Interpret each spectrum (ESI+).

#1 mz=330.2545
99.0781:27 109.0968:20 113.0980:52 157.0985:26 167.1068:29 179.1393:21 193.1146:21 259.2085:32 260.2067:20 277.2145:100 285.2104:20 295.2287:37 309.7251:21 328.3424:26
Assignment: Not annotated. Eluted at 335 s.

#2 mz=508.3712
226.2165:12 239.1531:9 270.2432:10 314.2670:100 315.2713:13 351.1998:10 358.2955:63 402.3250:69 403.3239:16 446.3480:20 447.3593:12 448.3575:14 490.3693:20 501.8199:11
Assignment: Tentative formulas, best first: C26H55NO6P+, score 0.10. Eluted at 322 s.

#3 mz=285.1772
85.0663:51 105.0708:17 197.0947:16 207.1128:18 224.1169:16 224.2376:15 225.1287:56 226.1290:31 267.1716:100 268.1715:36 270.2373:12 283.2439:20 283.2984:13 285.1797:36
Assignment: Fragments with one fitting formula: 85.0663 C5H9O+. Eluted at 329 s.

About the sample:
Species: Homo sapiens
Mass spectrometer: maXis
Preparation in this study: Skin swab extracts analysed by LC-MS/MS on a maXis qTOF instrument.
Material: skin swab extract
Dataset: skin swabs
